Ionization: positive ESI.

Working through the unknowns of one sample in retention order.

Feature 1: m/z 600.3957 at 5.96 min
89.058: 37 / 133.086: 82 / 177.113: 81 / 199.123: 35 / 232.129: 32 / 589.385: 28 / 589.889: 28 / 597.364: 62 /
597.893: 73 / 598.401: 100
Low-mass fragments fit 133.086 C6H13O3+. Often a marker: 133.086 (polyethylene glycol unit); isomers are possible.

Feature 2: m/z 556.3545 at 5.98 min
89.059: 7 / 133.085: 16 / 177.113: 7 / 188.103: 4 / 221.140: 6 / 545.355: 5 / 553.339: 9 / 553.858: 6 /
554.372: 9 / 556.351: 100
Unassigned.

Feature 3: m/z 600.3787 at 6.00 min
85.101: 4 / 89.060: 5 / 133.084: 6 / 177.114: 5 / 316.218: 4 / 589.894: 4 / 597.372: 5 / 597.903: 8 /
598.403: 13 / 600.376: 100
Low-mass fragments fit 89.060 C4H9O2+, 85.101 C6H13+. Often a marker: 89.060 (polyethylene glycol unit); isomers are possible.

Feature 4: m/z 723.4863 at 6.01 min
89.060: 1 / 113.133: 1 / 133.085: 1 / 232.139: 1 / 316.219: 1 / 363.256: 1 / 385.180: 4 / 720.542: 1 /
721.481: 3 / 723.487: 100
Composition C35H72NaO13+; not identified further. Another ion of the same compound would help confirm this.

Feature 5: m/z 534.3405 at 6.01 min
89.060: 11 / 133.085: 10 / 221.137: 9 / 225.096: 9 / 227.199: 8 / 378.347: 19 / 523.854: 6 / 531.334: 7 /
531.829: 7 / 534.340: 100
Low-mass fragments fit 133.085 C6H13O3+, 89.060 C4H9O2+. Often a marker: 133.085 (polyethylene glycol unit), 89.060 (polyethylene glycol unit); isomers are possible.

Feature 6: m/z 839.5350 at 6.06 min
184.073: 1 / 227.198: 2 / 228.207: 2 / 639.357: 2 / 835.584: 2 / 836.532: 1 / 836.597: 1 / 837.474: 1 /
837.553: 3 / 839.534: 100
Ion formula probably C40H80NaO16+. Another ion of the same compound would help confirm this.

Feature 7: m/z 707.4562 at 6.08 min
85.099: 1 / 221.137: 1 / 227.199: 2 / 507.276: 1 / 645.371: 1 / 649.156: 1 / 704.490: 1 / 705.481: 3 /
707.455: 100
Ion formula probably C34H68NaO13+. A better scan would help confirm this.

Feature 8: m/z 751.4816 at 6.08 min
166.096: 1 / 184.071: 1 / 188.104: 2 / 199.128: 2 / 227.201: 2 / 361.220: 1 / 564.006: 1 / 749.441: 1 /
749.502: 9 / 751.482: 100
Ion formula probably C36H72NaO14+. A better scan would help confirm this.

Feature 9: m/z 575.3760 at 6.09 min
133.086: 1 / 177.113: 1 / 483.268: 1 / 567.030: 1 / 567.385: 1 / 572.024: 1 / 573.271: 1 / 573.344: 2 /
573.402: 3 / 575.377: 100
Ion formula probably C28H56NaO10+. A better scan would help confirm this.

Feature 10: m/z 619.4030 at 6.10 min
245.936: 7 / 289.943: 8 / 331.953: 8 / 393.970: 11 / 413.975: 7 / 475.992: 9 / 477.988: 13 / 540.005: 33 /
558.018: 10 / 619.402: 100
Ion formula probably C30H60NaO11+.

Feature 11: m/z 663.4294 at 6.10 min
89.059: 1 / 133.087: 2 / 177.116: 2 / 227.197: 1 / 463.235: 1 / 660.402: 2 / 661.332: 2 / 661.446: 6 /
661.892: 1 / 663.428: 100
Ion formula probably C32H64NaO12+. Another ion of the same compound would help confirm this.

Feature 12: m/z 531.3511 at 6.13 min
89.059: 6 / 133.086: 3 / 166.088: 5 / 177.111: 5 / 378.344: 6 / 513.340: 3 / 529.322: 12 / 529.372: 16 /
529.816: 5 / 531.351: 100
Ion formula probably C26H52NaO9+. Another ion of the same compound would help confirm this.

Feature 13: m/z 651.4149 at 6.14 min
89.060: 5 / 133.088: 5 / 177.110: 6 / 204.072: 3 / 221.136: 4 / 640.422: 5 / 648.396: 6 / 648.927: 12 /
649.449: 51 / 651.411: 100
Low-mass fragments fit 89.060 C4H9O2+.

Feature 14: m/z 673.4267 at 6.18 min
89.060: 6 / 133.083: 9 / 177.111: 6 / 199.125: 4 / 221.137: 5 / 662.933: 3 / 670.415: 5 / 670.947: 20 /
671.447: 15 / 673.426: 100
Low-mass fragments fit 89.060 C4H9O2+. Often a marker: 89.060 (polyethylene glycol unit); isomers are possible.

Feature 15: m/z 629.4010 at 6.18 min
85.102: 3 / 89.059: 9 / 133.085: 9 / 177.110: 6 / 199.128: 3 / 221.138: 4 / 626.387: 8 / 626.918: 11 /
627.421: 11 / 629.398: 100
Low-mass fragments fit 89.059 C4H9O2+. Often a marker: 89.059 (polyethylene glycol unit); isomers are possible.

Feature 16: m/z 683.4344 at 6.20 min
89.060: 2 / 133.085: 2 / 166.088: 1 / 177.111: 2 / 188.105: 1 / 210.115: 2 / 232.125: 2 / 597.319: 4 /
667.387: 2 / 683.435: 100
Ion formula probably C37H63O11+. A better scan would help confirm this.

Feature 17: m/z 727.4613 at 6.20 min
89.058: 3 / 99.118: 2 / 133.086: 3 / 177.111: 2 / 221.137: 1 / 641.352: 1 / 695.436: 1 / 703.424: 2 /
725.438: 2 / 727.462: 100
Ion formula probably C39H67O12+. A better scan would help confirm this.

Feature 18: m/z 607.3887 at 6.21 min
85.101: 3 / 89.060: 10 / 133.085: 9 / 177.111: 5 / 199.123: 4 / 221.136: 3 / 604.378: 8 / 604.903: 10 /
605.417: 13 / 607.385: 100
Low-mass fragments fit 89.060 C4H9O2+, 85.101 C6H13+. Often a marker: 89.060 (polyethylene glycol unit); isomers are possible.

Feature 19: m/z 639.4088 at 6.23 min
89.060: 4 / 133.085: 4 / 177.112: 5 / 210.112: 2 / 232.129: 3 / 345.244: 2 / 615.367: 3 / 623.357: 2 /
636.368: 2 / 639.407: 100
Ion formula probably C33H60NaO10+. A better scan would help confirm this.

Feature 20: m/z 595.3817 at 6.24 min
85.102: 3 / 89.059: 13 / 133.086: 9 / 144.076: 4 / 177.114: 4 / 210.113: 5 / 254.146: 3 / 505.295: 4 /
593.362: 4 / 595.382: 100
Ion formula probably C33H55O9+. A better scan would help confirm this.

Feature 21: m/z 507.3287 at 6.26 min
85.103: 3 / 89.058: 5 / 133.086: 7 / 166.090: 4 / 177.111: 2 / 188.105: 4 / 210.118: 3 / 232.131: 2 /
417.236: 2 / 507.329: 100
Composition C27H48NaO7+; not identified further. Another ion of the same compound would help confirm this.

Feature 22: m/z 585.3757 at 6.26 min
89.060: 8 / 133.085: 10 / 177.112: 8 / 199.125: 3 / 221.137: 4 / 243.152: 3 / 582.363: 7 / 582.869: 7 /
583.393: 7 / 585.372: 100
Ion formula probably C33H54NaO7+. A better scan would help confirm this.

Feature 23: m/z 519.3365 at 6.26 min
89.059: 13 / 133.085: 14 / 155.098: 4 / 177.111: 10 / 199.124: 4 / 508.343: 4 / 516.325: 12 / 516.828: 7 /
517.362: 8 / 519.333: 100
Low-mass fragments fit 89.059 C4H9O2+. Often a marker: 89.059 (polyethylene glycol unit); isomers are possible.

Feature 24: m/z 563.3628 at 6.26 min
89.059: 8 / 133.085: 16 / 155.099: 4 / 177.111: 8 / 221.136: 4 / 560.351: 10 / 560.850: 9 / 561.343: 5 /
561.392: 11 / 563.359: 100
Low-mass fragments fit 133.085 C6H13O3+, 89.059 C4H9O2+. Often a marker: 133.085 (polyethylene glycol unit), 89.059 (polyethylene glycol unit); isomers are possible.

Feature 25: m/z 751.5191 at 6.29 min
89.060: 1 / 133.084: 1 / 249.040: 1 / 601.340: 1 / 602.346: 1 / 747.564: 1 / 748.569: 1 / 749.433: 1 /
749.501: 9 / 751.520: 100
Ion formula probably C43H77O6P2+. A better scan would help confirm this.

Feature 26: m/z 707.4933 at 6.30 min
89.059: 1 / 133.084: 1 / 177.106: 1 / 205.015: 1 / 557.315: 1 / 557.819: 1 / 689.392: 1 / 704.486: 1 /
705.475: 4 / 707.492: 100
Ion formula probably C46H69NaO2P+. A better scan would help confirm this.

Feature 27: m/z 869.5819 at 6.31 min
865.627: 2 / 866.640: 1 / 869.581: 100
Ion formula probably C42H86NaO16+. Another ion of the same compound would help confirm this.

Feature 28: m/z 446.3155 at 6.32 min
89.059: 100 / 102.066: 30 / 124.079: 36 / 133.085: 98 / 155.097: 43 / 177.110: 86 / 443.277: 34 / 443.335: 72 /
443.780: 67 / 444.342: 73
Low-mass fragments fit 102.066 C3H8N3O+, 89.059 C4H9O2+. Often a marker: 89.059 (polyethylene glycol unit); isomers are possible.

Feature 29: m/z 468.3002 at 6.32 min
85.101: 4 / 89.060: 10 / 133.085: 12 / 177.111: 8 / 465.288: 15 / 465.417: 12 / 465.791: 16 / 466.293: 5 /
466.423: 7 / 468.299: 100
Low-mass fragments fit 89.060 C4H9O2+, 85.101 C6H13+. Often a marker: 89.060 (polyethylene glycol unit); isomers are possible.

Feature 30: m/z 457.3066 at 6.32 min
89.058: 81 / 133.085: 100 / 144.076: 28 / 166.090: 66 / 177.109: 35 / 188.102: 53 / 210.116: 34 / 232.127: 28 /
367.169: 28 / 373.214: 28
Low-mass fragments fit 144.076 C5H10N3O2+.
